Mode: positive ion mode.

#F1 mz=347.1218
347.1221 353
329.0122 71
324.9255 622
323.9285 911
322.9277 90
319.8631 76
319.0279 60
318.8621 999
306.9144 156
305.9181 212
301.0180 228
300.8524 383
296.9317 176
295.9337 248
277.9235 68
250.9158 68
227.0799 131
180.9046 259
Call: Best ion formula, uncertain: C12H24KN2O7+. This ion alone may not settle the call. Much of the strong signal is not assigned to this ion. Retention time: 81 s.

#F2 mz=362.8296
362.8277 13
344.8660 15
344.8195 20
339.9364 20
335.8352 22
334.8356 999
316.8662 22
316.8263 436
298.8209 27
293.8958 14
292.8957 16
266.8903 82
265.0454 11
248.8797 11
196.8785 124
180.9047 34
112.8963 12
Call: Likely inorganic or metal-containing ion. Retention time: 81 s.

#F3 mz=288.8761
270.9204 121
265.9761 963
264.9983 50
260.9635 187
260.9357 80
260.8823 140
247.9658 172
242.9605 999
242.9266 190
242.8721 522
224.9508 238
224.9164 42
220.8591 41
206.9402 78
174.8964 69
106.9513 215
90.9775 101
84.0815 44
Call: Likely inorganic or metal-containing ion. Retention time: 80 s.

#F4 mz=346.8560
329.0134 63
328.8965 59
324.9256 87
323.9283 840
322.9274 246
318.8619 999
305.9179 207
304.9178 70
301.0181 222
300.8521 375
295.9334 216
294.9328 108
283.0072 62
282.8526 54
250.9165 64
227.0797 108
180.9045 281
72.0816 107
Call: Likely inorganic or metal-containing ion. Retention time: 81 s.

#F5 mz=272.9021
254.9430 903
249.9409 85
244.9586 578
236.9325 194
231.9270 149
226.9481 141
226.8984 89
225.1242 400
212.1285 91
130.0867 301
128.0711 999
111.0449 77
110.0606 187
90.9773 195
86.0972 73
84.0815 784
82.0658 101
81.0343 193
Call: Not annotated. Retention time: 80 s.

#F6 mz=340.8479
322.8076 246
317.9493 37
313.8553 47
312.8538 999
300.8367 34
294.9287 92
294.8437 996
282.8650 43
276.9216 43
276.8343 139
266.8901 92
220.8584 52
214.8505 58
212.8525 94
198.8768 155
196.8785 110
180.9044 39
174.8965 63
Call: Likely inorganic or metal-containing ion. Retention time: 81 s.

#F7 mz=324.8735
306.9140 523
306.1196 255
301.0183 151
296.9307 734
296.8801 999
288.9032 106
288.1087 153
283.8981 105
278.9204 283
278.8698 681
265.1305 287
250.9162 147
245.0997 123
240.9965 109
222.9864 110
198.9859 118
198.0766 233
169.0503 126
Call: Precursor loses CO to 296.8801, CH2O2 to 278.8698. Retention time: 81 s.

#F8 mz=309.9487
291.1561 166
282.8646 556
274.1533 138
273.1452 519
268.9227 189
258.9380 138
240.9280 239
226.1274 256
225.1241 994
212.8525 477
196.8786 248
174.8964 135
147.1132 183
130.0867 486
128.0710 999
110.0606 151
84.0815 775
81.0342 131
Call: Low-mass fragments fit 84.0815 C5H10N+, 81.0342 C5H5O+. Retention time: 80 s.

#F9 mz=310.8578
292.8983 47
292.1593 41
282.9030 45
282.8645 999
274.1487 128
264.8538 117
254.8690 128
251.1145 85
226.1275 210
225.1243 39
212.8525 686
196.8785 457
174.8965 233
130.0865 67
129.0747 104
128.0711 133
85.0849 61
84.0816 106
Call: Likely inorganic or metal-containing ion. Retention time: 80 s.

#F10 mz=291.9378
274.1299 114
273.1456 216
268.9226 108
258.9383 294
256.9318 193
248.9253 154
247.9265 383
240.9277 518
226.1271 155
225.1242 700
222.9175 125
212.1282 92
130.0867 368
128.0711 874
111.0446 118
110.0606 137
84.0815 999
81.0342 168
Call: Low-mass fragments fit 84.0815 C5H10N+, 81.0342 C5H5O+. Retention time: 80 s.

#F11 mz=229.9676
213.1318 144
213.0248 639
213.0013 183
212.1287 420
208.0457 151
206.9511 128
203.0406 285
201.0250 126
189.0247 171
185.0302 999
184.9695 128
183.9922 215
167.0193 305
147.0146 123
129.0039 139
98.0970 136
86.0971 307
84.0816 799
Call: Unknown. Retention time: 80 s.

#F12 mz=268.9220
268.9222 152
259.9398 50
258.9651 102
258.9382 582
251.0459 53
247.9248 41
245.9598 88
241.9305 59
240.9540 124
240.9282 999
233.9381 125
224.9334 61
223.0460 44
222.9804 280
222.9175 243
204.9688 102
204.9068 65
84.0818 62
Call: Likely inorganic or metal-containing ion. Retention time: 80 s.

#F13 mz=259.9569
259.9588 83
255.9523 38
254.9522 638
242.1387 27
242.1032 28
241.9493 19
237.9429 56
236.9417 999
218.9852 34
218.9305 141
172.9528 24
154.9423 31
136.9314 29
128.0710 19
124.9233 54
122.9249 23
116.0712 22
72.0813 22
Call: Likely inorganic or metal-containing ion. Retention time: 81 s.

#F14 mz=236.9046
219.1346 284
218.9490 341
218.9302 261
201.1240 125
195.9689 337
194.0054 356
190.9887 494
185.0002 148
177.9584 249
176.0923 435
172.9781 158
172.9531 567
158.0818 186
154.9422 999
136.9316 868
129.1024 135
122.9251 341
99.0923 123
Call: No annotation. Retention time: 80 s.

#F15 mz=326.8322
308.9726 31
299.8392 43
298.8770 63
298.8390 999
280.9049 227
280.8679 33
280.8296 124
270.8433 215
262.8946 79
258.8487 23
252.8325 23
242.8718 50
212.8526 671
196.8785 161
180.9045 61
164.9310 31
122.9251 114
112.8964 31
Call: Likely inorganic or metal-containing ion. Retention time: 81 s.

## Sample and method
Source given for the study: cereal vinegar sediment (food)
MS platform: Q Exactive HF-X
Study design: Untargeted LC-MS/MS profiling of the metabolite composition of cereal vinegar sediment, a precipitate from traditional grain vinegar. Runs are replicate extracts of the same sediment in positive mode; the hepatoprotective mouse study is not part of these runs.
Method: positive mode, HSS T3, Q Exactive HF-X
Extract: 80% methanol
Material: cereal vinegar sediment
Project: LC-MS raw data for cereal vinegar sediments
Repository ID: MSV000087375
